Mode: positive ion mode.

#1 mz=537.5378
[537.5345] 470 = C34H69N2O2+ (precursor) / [300.3083] 75 / [299.3069] 585 = C18H39N2O+ / [283.2840] 177 / [282.2808] 1000 = C18H36NO+ / [281.2983] 439
Call: Tentatively N-[2-(hexadecanoylamino)ethyl]hexadecanamide, CCCCCCCCCCCCCCCC(=O)NCCNC(=O)CCCCCCCCCCCCCCC or a related isomer (C34H68N2O2, [M+H]+). Likely class: Fatty Acyls. This scan alone may not settle the call. RT = 7.5 min.
Ranked candidates for C34H68N2O2 [M+H]+: N-[2-(hexadecanoylamino)ethyl]hexadecanamide, CCCCCCCCCCCCCCCC(=O)NCCNC(=O)CCCCCCCCCCCCCCC, p=0.62; other, p=0.38

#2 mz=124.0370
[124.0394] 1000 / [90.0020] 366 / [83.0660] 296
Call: Best ion formula, uncertain: C4H7NNaO2+. This scan alone may not settle the call. RT = 7.3 min

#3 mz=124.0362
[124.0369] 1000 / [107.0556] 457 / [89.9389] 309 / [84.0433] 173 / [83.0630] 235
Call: Best ion formula, uncertain: C4H7NNaO2+. This scan alone may not settle the call. RT = 7.2 min

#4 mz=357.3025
[340.2998] 123 / [339.2903] 958 = C21H39O3+ / [305.2097] 106 / [266.2652] 106 / [265.2537] 1000 = C18H33O+ / [247.2429] 394 = C18H31+ / [167.1448] 168 / [165.1632] 110 = C12H21+ / [135.1195] 184 / [121.1093] 97 / [113.0940] 87 / [109.1012] 103 = C8H13+ / [95.0843] 248 = C7H11+ / [79.0517] 90
Call: C21H41O4+; most likely C21H40O4 as [M+H]+. No structure assigned. This scan alone may not settle the call. RT = 6.5 min

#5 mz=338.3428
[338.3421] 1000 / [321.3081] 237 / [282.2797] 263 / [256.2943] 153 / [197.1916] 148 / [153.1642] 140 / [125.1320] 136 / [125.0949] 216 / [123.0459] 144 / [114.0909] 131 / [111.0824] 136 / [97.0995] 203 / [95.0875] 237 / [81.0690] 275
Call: Best ion formula, uncertain: C22H44NO+. RT = 7.8 min

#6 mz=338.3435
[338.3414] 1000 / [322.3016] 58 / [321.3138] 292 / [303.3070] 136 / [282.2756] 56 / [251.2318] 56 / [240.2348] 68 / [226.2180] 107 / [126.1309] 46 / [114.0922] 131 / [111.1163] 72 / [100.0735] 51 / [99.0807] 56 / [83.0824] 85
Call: A weak lead: FA 22:1 amide, C22H43NO, [M+H]+. RT = 7.8 min

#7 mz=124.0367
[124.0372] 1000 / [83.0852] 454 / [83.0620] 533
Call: Best ion formula, uncertain: C4H7NNaO2+. This scan alone may not settle the call. RT = 7.9 min

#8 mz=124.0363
[124.0394] 1000 / [111.0519] 334 / [84.0440] 667 = C4H6NO+
Call: Best ion formula, uncertain: C4H7NNaO2+. This scan alone may not settle the call. RT = 7.5 min.
Ranked candidates for C4H7NO2 [M+Na]+: 2-aminocyclopropane-1-carboxylic acid, NC1CC1C(=O)O, p=0.14; other, p=0.86

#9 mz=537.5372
[537.5352] 671 = C34H69N2O2+ (precursor) / [519.5158] 42 / [300.3053] 140 / [299.3073] 667 = C18H39N2O+ / [283.2846] 254 / [282.2800] 1000 = C18H36NO+ / [281.2957] 460 = C18H37N2+
Call: Tentatively N-[2-(hexadecanoylamino)ethyl]hexadecanamide, CCCCCCCCCCCCCCCC(=O)NCCNC(=O)CCCCCCCCCCCCCCC or a related isomer (C34H68N2O2, [M+H]+). Likely class: Fatty Acyls. This scan alone may not settle the call. RT = 7.4 min.
Ranked candidates for C34H68N2O2 [M+H]+: N-[2-(hexadecanoylamino)ethyl]hexadecanamide, CCCCCCCCCCCCCCCC(=O)NCCNC(=O)CCCCCCCCCCCCCCC, p=0.60; other, p=0.40

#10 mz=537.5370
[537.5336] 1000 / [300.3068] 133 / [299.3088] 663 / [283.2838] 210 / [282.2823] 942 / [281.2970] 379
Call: Composition C34H69N2O2+; not identified further. This scan alone may not settle the call. Much of the strong signal is not assigned to this ion. RT = 7.4 min

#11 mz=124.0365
[124.0386] 1000 / [83.0596] 177 / [82.0266] 177 = C2H5NNaO+
Call: Best ion formula, uncertain: C4H7NNaO2+. This scan alone may not settle the call. RT = 7.8 min

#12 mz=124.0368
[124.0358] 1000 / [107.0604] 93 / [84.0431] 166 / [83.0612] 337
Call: Best ion formula, uncertain: C4H7NNaO2+. This scan alone may not settle the call. RT = 7.7 min

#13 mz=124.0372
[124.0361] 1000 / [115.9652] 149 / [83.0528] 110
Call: Best ion formula, uncertain: C4H7NNaO2+. This scan alone may not settle the call. RT = 7.3 min

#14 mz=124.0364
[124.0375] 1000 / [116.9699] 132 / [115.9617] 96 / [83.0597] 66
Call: Best ion formula, uncertain: C4H7NNaO2+. This scan alone may not settle the call. RT = 6.7 min

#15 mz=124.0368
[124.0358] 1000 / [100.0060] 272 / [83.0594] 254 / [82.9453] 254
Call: Best ion formula, uncertain: C4H7NNaO2+. This scan alone may not settle the call. RT = 7.6 min
